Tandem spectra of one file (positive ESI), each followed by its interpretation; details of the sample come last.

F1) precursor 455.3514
++++ over 50% at m/z 455.347 [C30H47O3+ precursor].
+++ 15 to 50% at m/z 437.336 [C30H45O2+].
++ 4 to 15% at m/z 109.100 [C8H13+] 135.116 [C10H15+] 161.131 189.161 201.161 205.156 [C14H21O+] 217.157 [C15H21O+] 397.306 [C27H41O2+] 419.329 [C30H43O+] 421.306 [C29H41O2+] 438.338 439.318 [C29H43O3+].
+ up to 4% at m/z 121.100 133.100 147.116 [C11H15+] 149.130 159.116 [C12H15+] 165.126 [C11H17O+] 175.152 177.162 187.146 [C14H19+] 191.175 219.170 231.169 249.181 359.292 [C24H39O2+].
Result: Likely formula C30H46O3 ([M+H]+, ion C30H47O3+). Retention 559 s.

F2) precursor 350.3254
++++ over 50% at m/z 151.095 [C6H15O4+].
+++ 15 to 50% at m/z 89.059 133.084 333.296 [C19H41O4+].
++ 4 to 15% at m/z 71.086 [C5H11+] 85.101 [C6H13+] 113.129 127.146 [C9H19+] 152.098 183.209 [C13H27+] 334.298.
+ up to 4% at m/z 99.116 107.067.
Result: [M+NH4]+ of C19H40O4; a weak lead is 2-[2-(2-tridecoxyethoxy)ethoxy]ethanol, CCCCCCCCCCCCCOCCOCCOCCO or something close to it. Retention 540 s.
Candidates for C19H40O4 [M+NH4]+, with the chance of each: 0.41 2-[2-(2-tridecoxyethoxy)ethoxy]ethanol, CCCCCCCCCCCCCOCCOCCOCCO | 0.59 none of these

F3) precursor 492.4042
++++ over 50% at m/z 359.291 [C24H39O2+] 423.358 457.364 [C30H49O3+].
+++ 15 to 50% at m/z 109.100 [C8H13+] 175.146 [C13H19+] 205.156 [C14H21O+] 217.193 341.280 360.294 439.352 [C30H47O2+] 475.371 492.399 [C30H54NO4+ precursor].
++ 4 to 15% at m/z 83.084 [C6H11+] 135.116 [C10H15+] 149.130 161.131 163.146 [C12H19+] 189.162 203.178 207.173 [C14H23O+] 315.263 342.282 376.316 [C24H42NO2+] 381.310 [C27H41O+] 399.320 [C27H43O2+] 424.363 458.368 474.381.
Result: [M+NH4]+ of C30H50O4; a weak lead is CC(C)(C=CCC(C)(O)C1CCC2(C)C1CCC1C3(C)CCC(=O)C(C)(C)C3CCC12C)OO or something close to it. Retention 554 s.
Candidates for C30H50O4 [M+NH4]+, with the chance of each: 0.35 CC(C)(C=CCC(C)(O)C1CCC2(C)C1CCC1C3(C)CCC(=O)C(C)(C)C3CCC12C)OO | 0.65 none of these

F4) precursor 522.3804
++++ over 50% at m/z 487.336 [C30H47O5+] 522.375 [C30H52NO6+ precursor].
+++ 15 to 50% at m/z 107.083 109.101 [C8H13+] 119.083 121.098 123.116 [C9H15+] 125.095 [C8H13O+] 133.100 135.116 [C10H15+] 145.099 [C11H13+] 147.116 [C11H15+] 149.133 159.112 165.126 [C11H17O+] 173.132 [C13H17+] 187.148 [C14H19+] 189.162 201.163 [C15H21+] 205.191 355.264 381.276 453.334 469.317 471.341 486.326 488.340 505.349 [C30H49O6+].
Result: Tentative composition C30H52NO6+. Retention 551 s.

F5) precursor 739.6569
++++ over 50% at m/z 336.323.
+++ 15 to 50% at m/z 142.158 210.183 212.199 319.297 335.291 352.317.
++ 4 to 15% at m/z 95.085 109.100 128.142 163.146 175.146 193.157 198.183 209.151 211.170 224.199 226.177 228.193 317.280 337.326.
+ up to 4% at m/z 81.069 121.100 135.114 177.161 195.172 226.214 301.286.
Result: Tentative formulas, best first: C44H87N2O6+ (95% of fragment height). Low-mass fragments fit 142.158 C9H20N+, 128.142 C8H18N+. Retention 563 s.

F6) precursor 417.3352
++++ over 50% at m/z 417.333 [C27H45O3+ precursor].
+++ 15 to 50% at m/z 111.079 [C7H11O+] 147.043 [C9H7O2+] 165.125 179.141 [C12H19O+] 301.250 [C21H33O+] 383.324.
++ 4 to 15% at m/z 95.085 [C7H11+] 109.101 [C8H13+] 119.085 [C9H11+] 121.099 133.097 135.115 147.116 [C11H15+] 149.131 161.130 163.146 [C12H19+] 167.142 [C11H19O+] 175.146 [C13H19+] 177.161 189.163 203.178 217.191 285.255 [C21H33+] 302.250 384.333 399.317 401.301 [C26H41O3+].
Result: The ion is C27H45O3+. Retention 551 s.

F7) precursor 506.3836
++++ over 50% at m/z 471.343 [C30H47O4+] 489.353 [C30H49O5+].
+++ 15 to 50% at m/z 161.133 163.146 [C12H19+] 177.160 421.341 437.339 453.332 [C30H45O3+] 455.347 472.346 506.378 [C30H52NO5+ precursor].
++ 4 to 15% at m/z 95.083 107.082 119.084 [C9H11+] 133.099 135.114 145.100 [C11H13+] 147.114 149.129 175.146 [C13H19+] 187.144 205.155 205.192 401.301 [C26H41O3+] 454.332 [C29H44NO3+] 470.356 [C30H48NO3+] 488.353 490.351 [C29H48NO5+].
Result: Tentative composition C30H52NO5+. Retention 556 s.

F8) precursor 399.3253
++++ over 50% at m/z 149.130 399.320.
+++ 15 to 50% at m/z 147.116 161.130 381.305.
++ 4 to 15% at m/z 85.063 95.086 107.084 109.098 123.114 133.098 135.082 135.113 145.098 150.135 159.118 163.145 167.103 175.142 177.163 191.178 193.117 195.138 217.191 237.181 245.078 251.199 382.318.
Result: The ion is C27H43O2+. This scan alone may not settle the call. Retention 560 s.

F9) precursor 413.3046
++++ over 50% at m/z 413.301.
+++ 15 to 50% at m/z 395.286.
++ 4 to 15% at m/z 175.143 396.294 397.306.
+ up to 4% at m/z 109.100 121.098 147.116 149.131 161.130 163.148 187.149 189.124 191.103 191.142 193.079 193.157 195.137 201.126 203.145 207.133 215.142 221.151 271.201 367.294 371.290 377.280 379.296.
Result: Tentative composition C27H41O3+. Possibly formed in the source. Retention 539 s.

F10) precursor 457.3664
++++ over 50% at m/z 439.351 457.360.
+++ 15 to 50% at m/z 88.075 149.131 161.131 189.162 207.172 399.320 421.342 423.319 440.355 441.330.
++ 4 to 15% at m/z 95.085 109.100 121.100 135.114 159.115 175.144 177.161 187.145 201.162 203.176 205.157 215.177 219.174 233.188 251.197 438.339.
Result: Tentative formulas, best first: C25H49N2O5+ (100% of fragment height). Losses from the precursor: 2 H2O to 421.342. Low-mass fragments fit 88.075 C4H10NO+. Retention 559 s.

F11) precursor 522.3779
++++ over 50% at m/z 95.084 [C7H11+] 107.083 [C8H11+] 109.101 [C8H13+] 119.085 [C9H11+] 121.099 133.097 135.116 [C10H15+] 145.100 [C11H13+] 147.113 149.129 159.115 [C12H15+] 161.129 163.147 [C12H19+] 171.102 [C9H15O3+] 173.130 175.147 [C13H19+] 177.161 189.160 191.178 193.120 [C12H17O2+] 203.177 205.193 217.193 471.339 487.337 [C30H47O5+] 505.343 505.370 522.378 [C30H52NO6+ precursor].
Result: Tentative composition C30H52NO6+. Retention 566 s.

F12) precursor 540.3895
++++ over 50% at m/z 107.085 [C8H11+] 135.115 199.147 [C15H19+] 419.328.
+++ 15 to 50% at m/z 95.084 [C7H11+] 109.100 [C8H13+] 119.084 [C9H11+] 121.100 133.100 137.131 145.098 147.115 [C11H15+] 157.100 [C12H13+] 159.113 161.132 173.093 173.129 175.146 177.162 187.145 197.129 201.162 [C15H21+] 203.142 [C14H19O+] 203.178 215.179 [C16H23+] 233.186 437.337 438.343 [C22H48NO7+].
Result: Tentative composition C30H54NO7+. Another ion of the same compound would help confirm this. Retention 541 s.

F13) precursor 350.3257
++++ over 50% at m/z 151.095 [C6H15O4+].
+++ 15 to 50% at m/z 89.059 333.296 [C19H41O4+].
++ 4 to 15% at m/z 85.101 [C6H13+] 133.084.
+ up to 4% at m/z 71.086 99.114 107.070 152.097 183.210 334.300.
Result: [M+NH4]+ of C19H40O4; probably 2-[2-(2-tridecoxyethoxy)ethoxy]ethanol, CCCCCCCCCCCCCOCCOCCOCCO or a near isomer. Retention 555 s.
Candidates for C19H40O4 [M+NH4]+, with the chance of each: 0.71 2-[2-(2-tridecoxyethoxy)ethoxy]ethanol, CCCCCCCCCCCCCOCCOCCOCCO | 0.29 none of these

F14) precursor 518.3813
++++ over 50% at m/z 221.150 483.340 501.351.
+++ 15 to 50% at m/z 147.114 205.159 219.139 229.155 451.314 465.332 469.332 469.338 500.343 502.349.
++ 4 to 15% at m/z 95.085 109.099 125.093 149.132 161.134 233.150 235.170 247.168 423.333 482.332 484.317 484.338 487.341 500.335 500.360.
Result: Tentative formulas, best first: C29H53NNaO5+ (88% of fragment height). Losses from the precursor: NH3 to 501.351, CH5N to 487.341, H2O + NH3 to 483.340. Retention 557 s.

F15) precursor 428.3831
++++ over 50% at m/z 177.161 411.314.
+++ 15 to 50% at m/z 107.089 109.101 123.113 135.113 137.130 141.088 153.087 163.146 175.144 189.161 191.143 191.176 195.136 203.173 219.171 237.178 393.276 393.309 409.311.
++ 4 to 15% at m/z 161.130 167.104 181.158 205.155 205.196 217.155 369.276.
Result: Unknown. Retention 560 s.

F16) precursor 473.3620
++++ over 50% at m/z 473.359 [C30H49O4+ precursor].
+++ 15 to 50% at m/z 437.335 [C30H45O2+] 439.351 455.347 [C30H47O3+] 456.352 457.362.
++ 4 to 15% at m/z 135.115 [C10H15+] 149.130 161.130 165.125 175.146 [C13H19+] 177.162 183.135 187.146 [C14H19+] 189.162 219.174 [C15H23O+] 245.188 [C17H25O+] 249.183 [C16H25O2+] 397.308 [C27H41O2+] 419.325 [C30H43O+] 421.342 438.341.
+ up to 4% at m/z 95.085 [C7H11+] 159.116 [C12H15+] 215.176 233.188 [C16H25O+] 235.168 [C15H23O2+] 287.198 [C19H27O2+].
Result: The ion is C30H49O4+. This scan alone may not settle the call. Retention 546 s.

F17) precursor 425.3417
++++ over 50% at m/z 425.337 [C29H45O2+ precursor].
+++ 15 to 50% at m/z 175.146 [C13H19+] 191.141 [C13H19O+] 233.187 [C16H25O+] 407.325.
++ 4 to 15% at m/z 107.084 [C8H11+] 109.099 123.113 147.112 149.130 161.130 163.108 163.147 [C12H19+] 173.130 [C13H17+] 176.149 177.126 [C12H17O+] 187.145 189.163 191.175 201.163 [C15H21+] 203.177 205.157 [C14H21O+] 215.177 [C16H23+] 217.190 219.173 [C15H23O+] 251.197 407.371 408.333.
Result: Tentative composition C29H45O2+. Retention 570 s.

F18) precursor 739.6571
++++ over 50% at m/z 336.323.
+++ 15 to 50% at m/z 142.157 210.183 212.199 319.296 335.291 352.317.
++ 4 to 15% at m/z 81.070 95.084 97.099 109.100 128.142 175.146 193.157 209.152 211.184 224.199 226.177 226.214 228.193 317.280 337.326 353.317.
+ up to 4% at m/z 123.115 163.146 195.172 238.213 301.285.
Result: Tentative formulas, best first: C44H87N2O6+ (95% of fragment height). Low-mass fragments fit 142.157 C9H20N+, 128.142 C8H18N+. Retention 560 s.

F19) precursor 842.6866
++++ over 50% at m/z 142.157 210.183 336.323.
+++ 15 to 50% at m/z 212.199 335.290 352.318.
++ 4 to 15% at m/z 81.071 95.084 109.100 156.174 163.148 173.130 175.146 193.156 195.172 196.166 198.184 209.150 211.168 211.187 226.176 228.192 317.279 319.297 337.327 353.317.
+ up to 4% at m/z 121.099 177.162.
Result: Low-mass fragments fit 156.174 C10H22N+, 142.157 C9H20N+. Retention 571 s.

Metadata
Species: Euphorbia platyclada
Acquired on: Maxis II q-TOF
Preparation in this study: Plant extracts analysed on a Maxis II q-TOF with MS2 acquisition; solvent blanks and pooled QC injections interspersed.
Study: Various plant parts
